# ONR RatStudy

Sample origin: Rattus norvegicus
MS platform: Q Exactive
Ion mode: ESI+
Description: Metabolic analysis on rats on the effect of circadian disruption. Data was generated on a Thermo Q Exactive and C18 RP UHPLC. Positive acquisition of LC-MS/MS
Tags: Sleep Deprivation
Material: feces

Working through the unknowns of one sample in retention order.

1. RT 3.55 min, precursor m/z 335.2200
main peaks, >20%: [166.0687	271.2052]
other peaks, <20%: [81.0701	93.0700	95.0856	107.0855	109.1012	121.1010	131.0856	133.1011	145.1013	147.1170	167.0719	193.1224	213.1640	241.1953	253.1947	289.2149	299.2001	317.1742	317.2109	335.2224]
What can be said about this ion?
Composition C20H31O4+; not identified further.

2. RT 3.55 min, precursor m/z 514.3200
main peaks, >20%: [124.0428 [C3H10NO2S+]	206.0847 [C8H16NO3S+]	337.2524 [C24H33O+ (loss of C3H15NO5S)]]
other peaks, <20%: [81.0702 [C6H9+]	95.0856 [C7H11+]	133.1011 [C10H13+]	145.1014 [C11H13+]	147.1168 [C11H15+]	159.1171 [C12H15+]	161.1324 [C12H17+]	180.1019 [C10H14NO2+]	199.1483 [C15H19+]	209.1330 [C16H17+]	213.1636 [C16H21+]	255.2110 [C19H27+]	295.2420	319.2416 [C24H31+ (loss of C3H17NO6S)]	338.2560	460.2883 [C27H42NO3S+ (loss of 3 H2O)]	462.2661 [C26H40NO4S+ (loss of CH8O2)]	478.2981 [C27H44NO4S+ (loss of 2 H2O)]	496.3093 [C27H46NO5S+ (loss of H2O)]]
Annotation?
Tentatively CC(CCC(=O)NCCS(C)(=O)=O)C1CCC2C3C(O)CC4CC(O)CCC4(C)C3CC(O)C12C or a related isomer (C27H47NO6S, [M+H]+).
Candidates for C27H47NO6S [M+H]+, with the chance of each: CC(CCC(=O)NCCS(C)(=O)=O)C1CCC2C3C(O)CC4CC(O)CCC4(C)C3CC(O)C12C, p=25% | CC(CCC(=O)NCCS(C)(=O)=O)C1CCC2C3C(O)C(O)C4CC(O)CCC4(C)C3CCC12C (in silico), p=6% | none of these, p=69%

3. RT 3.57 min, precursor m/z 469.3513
main peaks, >20%: [69.0702 [C5H9+]	81.0701 [C6H9+]	95.0856 [C7H11+]	107.0857 [C8H11+]	109.1014 [C8H13+]	115.0754 [C6H11O2+]	119.0858 [C9H11+]	121.1011 [C9H13+]	145.1012 [C11H13+]	147.1172 [C11H15+]	159.1167 [C12H15+]	173.1326 [C13H17+]	199.1484 [C15H19+]	253.1948 [C19H25+]	255.2104 [C19H27+]	271.2057	379.3004 [C27H39O+ (loss of H10O5)]	380.3039	397.3119 [C27H41O2+ (loss of H8O4)]	398.3143	415.3227 [C27H43O3+ (loss of 3 H2O)]	429.2597]
Identity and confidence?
Likely formula C27H48O6 ([M+H]+, ion C27H49O6+). A better scan would help confirm this.

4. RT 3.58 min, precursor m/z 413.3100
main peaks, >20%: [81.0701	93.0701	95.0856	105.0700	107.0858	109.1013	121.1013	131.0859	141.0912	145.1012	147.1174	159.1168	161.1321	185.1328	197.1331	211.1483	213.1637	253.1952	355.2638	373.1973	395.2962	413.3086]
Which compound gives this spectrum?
Low-mass fragments fit 161.1321 C12H17+, 159.1168 C12H15+, 147.1174 C11H15+, 145.1012 C11H13+, 131.0859 C10H11+, 121.1013 C9H13+, 109.1013 C8H13+, 107.0858 C8H11+, 105.0700 C8H9+, 95.0856 C7H11+, 93.0701 C7H9+, 81.0701 C6H9+. Candidate ion formulas, none certain: C24H45O3S+, score 0.21.

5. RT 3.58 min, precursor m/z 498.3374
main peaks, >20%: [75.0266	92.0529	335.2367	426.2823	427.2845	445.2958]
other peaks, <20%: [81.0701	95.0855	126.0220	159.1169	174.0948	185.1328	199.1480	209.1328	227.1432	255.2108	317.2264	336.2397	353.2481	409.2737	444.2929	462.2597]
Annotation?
Low-mass fragments fit 159.1169 C12H15+, 95.0855 C7H11+, 81.0701 C6H9+.

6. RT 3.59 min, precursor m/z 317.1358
main peaks, >20%: [299.1246 [C16H20NaO4+ (loss of H2O)]	317.1359 [C16H22NaO5+ precursor]]
other peaks, <20%: [81.0701 [C6H9+]	93.0701 [C7H9+]	95.0855 [C7H11+]	105.0700 [C8H9+]	107.0856 [C8H11+]	109.1012 [C8H13+]	121.1013 [C9H13+ (loss of C7H9NaO5)]	123.1170 [C9H15+ (loss of C7H7NaO5)]	131.0858 [C10H11+ (loss of C6H11NaO5)]	133.1012 [C10H13+ (loss of C6H9NaO5)]	145.1012 [C11H13+ (loss of C5H9NaO5)]	147.1168 [C11H15+ (loss of C5H7NaO5)]	159.1168 [C12H15+ (loss of C4H7NaO5)]	171.1160 [C13H15+ (loss of C3H7NaO5)]	197.1327 [C15H17+ (loss of CH5NaO5)]	213.1632	253.1953	271.2056	299.1996	300.1279]
Best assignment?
Likely formula C16H22O5 ([M+Na]+, ion C16H22NaO5+).

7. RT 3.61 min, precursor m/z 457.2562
main peaks, >20%: [439.2456 [C25H36NaO5+ (loss of H2O)]	457.2560 [C25H38NaO6+ precursor]]
other peaks, <20%: [81.0700 [C6H9+]	93.0701	95.0857 [C7H11+]	107.0856 [C8H11+]	109.1011 [C8H13+]	119.0856 [C9H11+]	121.1012 [C9H13+]	123.1170	133.1013	135.1170	145.1011	147.1168	159.1172 [C12H15+]	161.1332	166.0862	173.1332 [C13H17+]	180.1018	421.2346	440.2482]
What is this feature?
Likely formula C25H38O6 ([M+Na]+, ion C25H38NaO6+). Likely class: Prenol lipids.

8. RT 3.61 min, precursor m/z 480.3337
main peaks, >20%: [381.2427 [C25H33O3+ (loss of C2H13NO3)]	399.2533 [C25H35O4+ (loss of C2H11NO2)]	400.2560	417.2637 [C25H37O5+ (loss of C2H9NO)]	418.2680]
other peaks, <20%: [81.0701 [C6H9+]	90.0551	95.0856 [C7H11+]	105.0701 [C8H9+]	107.0854 [C8H11+]	109.1012 [C8H13+]	119.0856 [C9H11+]	121.1013 [C9H13+]	143.0855 [C11H11+]	145.1012 [C11H13+]	159.1171 [C12H15+]	273.1490	353.2472 [C24H33O2+ (loss of C3H13NO4)]	363.2326 [C25H31O2+ (loss of C2H15NO4)]	382.2478	409.2735 [C27H37O3+ (loss of H9NO3)]	427.2834 [C27H39O4+ (loss of 2 H2O + NH3)]]
Best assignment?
Likely formula C27H42O6 ([M+NH4]+, ion C27H46NO6+). A better scan would help confirm this.

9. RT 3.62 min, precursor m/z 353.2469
main peaks, >20%: [81.0700 [C6H9+]	95.0856 [C7H11+]	105.0699 [C8H9+]	107.0855 [C8H11+]	109.1012 [C8H13+]	121.1012 [C9H13+]	133.1013 [C10H13+]	144.0808	145.1012 [C11H13+]	157.1017 [C12H13+ (loss of C12H20O2)]	159.1165 [C12H15+ (loss of C12H18O2)]	171.1167 [C13H15+ (loss of C11H18O2)]	180.1021	209.1172	211.1481 [C16H19+ (loss of C8H14O2)]	253.1943 [C19H25+ (loss of C5H8O2)]	289.2156 [C19H29O2+ (loss of C5H4)]	299.2004 [C20H27O2+ (loss of C4H6)]	309.1586	317.2099	335.2273	353.2457 [C24H33O2+ precursor]]
Annotation?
Ion formula probably C24H33O2+. A better scan would help confirm this.

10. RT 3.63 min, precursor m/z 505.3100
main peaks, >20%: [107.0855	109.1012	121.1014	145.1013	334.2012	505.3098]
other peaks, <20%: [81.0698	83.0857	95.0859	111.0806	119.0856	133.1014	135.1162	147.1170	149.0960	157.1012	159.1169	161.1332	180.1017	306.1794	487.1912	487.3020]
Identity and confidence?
Losses from the precursor: H2O to 487.3020. Low-mass fragments fit 161.1332 C12H17+, 159.1169 C12H15+, 157.1012 C12H13+, 147.1170 C11H15+, 145.1013 C11H13+, 133.1014 C10H13+, 121.1014 C9H13+, 119.0856 C9H11+, 109.1012 C8H13+, 107.0855 C8H11+, 95.0859 C7H11+, 83.0857 C6H11+, 81.0698 C6H9+. Candidate ion formulas, none certain: C28H45N2O4S+, score 0.39; C24H45N2O9+, score 0.15.

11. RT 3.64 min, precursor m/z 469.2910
main peaks, >20%: [301.1542	469.2930 [C27H42NaO5+ precursor]]
other peaks, <20%: [81.0701 [C6H9+]	85.0651 [C5H9O+]	93.0700 [C7H9+]	95.0855 [C7H11+]	107.0854 [C8H11+]	109.1012 [C8H13+]	121.1014 [C9H13+]	125.0961 [C8H13O+]	145.1013 [C11H13+]	147.1171 [C11H15+]	159.1170 [C12H15+]	173.1325 [C13H17+]	199.1490 [C15H19+]	323.2364	341.2486 [C23H33O2+ (loss of C4H9NaO3)]	359.2601 [C23H35O3+ (loss of C4H7NaO2)]	379.3002	397.3116	415.3230	429.2628]
Best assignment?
Likely formula C27H42O5 ([M+Na]+, ion C27H42NaO5+). A better scan would help confirm this.

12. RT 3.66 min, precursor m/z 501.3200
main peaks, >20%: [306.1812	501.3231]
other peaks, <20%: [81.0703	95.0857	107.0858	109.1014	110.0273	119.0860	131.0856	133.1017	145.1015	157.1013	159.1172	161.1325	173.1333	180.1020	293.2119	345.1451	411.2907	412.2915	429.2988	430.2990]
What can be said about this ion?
Low-mass fragments fit 173.1333 C13H17+, 161.1325 C12H17+, 159.1172 C12H15+, 157.1013 C12H13+, 145.1015 C11H13+, 133.1017 C10H13+, 131.0856 C10H11+, 119.0860 C9H11+, 109.1014 C8H13+, 107.0858 C8H11+, 95.0857 C7H11+, 81.0703 C6H9+.

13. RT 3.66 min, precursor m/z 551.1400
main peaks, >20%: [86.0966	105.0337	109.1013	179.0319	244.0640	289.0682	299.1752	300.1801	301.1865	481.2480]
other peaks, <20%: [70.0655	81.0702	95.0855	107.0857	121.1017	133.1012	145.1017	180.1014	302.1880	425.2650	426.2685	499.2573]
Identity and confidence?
Low-mass fragments fit 145.1017 C11H13+, 133.1012 C10H13+, 121.1017 C9H13+, 109.1013 C8H13+, 107.0857 C8H11+, 95.0855 C7H11+, 86.0966 C5H12N+, 81.0702 C6H9+, 70.0655 C4H8N+. Commonly read as 86.0966 (leucine or isoleucine immonium), though other structures fit.

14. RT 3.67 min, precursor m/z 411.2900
main peaks, >20%: [81.0702 [C6H9+]	93.0700 [C7H9+]	95.0858 [C7H11+]	105.0699 [C8H9+]	107.0853 [C8H11+]	109.1014 [C8H13+]	119.0856 [C9H11+]	121.1011 [C9H13+]	145.1012 [C11H13+]	148.0040	157.1014 [C12H13+]	159.1168 [C12H15+]	171.1170 [C13H15+]	197.1323 [C15H17+]	199.1486 [C15H19+]	211.1480 [C16H19+]	251.1795 [C19H23+ (loss of C8H16O3)]	257.1529 [C17H21O2+ (loss of C10H18O)]	321.2209 [C23H29O+ (loss of C4H10O2)]	339.2313 [C23H31O2+ (loss of C4H8O)]	357.2411 [C23H33O3+ (loss of C4H6)]	411.2914 [C27H39O3+ precursor]]
Which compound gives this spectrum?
Likely formula C27H42O5 ([M+H-2H2O]+, ion C27H39O3+).

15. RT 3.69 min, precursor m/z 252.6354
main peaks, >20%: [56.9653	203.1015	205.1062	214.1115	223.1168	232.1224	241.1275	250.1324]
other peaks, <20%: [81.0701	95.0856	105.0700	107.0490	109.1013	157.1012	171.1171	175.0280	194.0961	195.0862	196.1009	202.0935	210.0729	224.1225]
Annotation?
Unknown.

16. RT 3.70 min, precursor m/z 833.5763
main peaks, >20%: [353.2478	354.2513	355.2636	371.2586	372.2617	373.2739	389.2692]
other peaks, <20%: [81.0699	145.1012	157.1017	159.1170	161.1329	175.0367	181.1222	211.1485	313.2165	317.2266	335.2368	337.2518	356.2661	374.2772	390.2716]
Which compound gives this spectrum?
Low-mass fragments fit 161.1329 C12H17+, 159.1170 C12H15+, 157.1017 C12H13+, 145.1012 C11H13+, 81.0699 C6H9+.

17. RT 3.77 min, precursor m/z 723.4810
main peaks, >20%: [355.2634	356.2668	373.2743]
other peaks, <20%: [81.0701 [C6H9+]	135.1169 [C10H15+]	145.1013	147.1169 [C11H15+]	159.1171 [C12H15+]	161.1327 [C12H17+]	180.1020	213.1637 [C16H21+]	245.1527	251.1795 [C19H23+]	269.1886	309.2570	315.1956	319.2414	337.2527	338.2556	373.2339 [C21H34NaO4+]	374.2786	391.2837]
Identity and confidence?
Ion formula probably C42H68NaO8+. This ion alone may not settle the call.

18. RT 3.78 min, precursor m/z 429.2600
main peaks, >20%: [429.2601 [C24H38NaO5+ precursor]]
other peaks, <20%: [81.0701 [C6H9+]	93.0699 [C7H9+]	95.0858 [C7H11+]	107.0853 [C8H11+]	109.1012 [C8H13+]	119.0856 [C9H11+]	121.1010 [C9H13+]	135.1167 [C10H15+]	145.1010 [C11H13+]	147.1168 [C11H15+]	157.1013 [C12H13+]	159.1172 [C12H15+]	161.1323 [C12H17+]	331.2261	355.2651 [C24H35O2+ (loss of H3NaO3)]	357.2695	371.2584	375.2844	393.2784	411.2444	411.2900]
Annotation?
Likely formula C24H38O5 ([M+Na]+, ion C24H38NaO5+). A better scan would help confirm this.
Candidates for C24H38O5 [M+Na]+, with the chance of each: 3beta,7alpha,12alpha-Trihydroxychol-5-en-24-oic Acid, CC(CCC(=O)O)C1CCC2C3C(O)C=C4CC(O)CCC4(C)C3CC(O)C12C, p=13% | none of these, p=87%

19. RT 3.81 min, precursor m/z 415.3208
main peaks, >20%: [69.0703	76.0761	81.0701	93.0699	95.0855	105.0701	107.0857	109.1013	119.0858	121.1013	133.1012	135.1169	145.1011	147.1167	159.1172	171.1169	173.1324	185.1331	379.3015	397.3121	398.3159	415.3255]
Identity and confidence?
Losses from the precursor: H2O to 397.3121, 2 H2O to 379.3015. Low-mass fragments fit 173.1324 C13H17+, 171.1169 C13H15+, 159.1172 C12H15+, 147.1167 C11H15+, 145.1011 C11H13+, 135.1169 C10H15+, 133.1012 C10H13+, 121.1013 C9H13+, 119.0858 C9H11+, 109.1013 C8H13+, 107.0857 C8H11+, 105.0701 C8H9+, 95.0855 C7H11+, 93.0699 C7H9+, 81.0701 C6H9+, 76.0761 C3H10NO+, 69.0703 C5H9+.

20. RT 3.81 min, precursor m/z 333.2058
main peaks, >20%: [81.0701 [C6H9+]	91.0543 [C7H7+]	95.0856 [C7H11+]	107.0855 [C8H11+]	109.1012 [C8H13+]	121.1012 [C9H13+]	133.1014 [C10H13+]	147.1169 [C11H15+ (loss of C9H14O4)]	149.1325 [C11H17+ (loss of C9H12O4)]	241.1951 [C18H25+ (loss of C2H4O4)]	251.1793 [C19H23+ (loss of CH6O4)]	269.1898 [C19H25O+ (loss of CH2O2 + H2O)]	270.1931	287.2000 [C19H27O2+ (loss of CH2O2)]	288.2038	315.1957 [C20H27O3+ (loss of H2O)]	333.2060 [C20H29O4+ precursor]]
other peaks, <20%: [105.0699 [C8H9+]	119.0856 [C9H11+]	135.1167 [C10H15+ (loss of C10H14O4)]	242.2150	297.1846 [C20H25O2+ (loss of 2 H2O)]]
Annotation?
Likely formula C20H28O4 ([M+H]+, ion C20H29O4+).

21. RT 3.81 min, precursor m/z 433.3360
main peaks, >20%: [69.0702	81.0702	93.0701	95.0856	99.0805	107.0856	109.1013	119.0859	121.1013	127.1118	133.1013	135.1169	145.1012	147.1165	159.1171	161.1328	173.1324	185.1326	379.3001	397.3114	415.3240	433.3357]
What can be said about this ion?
Losses from the precursor: H2O to 415.3240. Low-mass fragments fit 173.1324 C13H17+, 161.1328 C12H17+, 159.1171 C12H15+, 147.1165 C11H15+, 145.1012 C11H13+, 135.1169 C10H15+, 133.1013 C10H13+, 121.1013 C9H13+, 119.0859 C9H11+, 109.1013 C8H13+, 107.0856 C8H11+, 95.0856 C7H11+, 93.0701 C7H9+, 81.0702 C6H9+, 69.0702 C5H9+. Candidate ion formulas, none certain: C24H49O4S+, score 0.24.

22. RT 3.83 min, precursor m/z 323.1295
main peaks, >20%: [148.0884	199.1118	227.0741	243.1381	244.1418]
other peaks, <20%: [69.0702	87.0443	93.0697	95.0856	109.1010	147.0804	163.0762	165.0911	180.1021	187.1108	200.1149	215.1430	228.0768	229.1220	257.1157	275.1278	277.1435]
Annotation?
Low-mass fragments fit 93.0697 C7H9+, 87.0443 C4H7O2+, 69.0702 C5H9+.
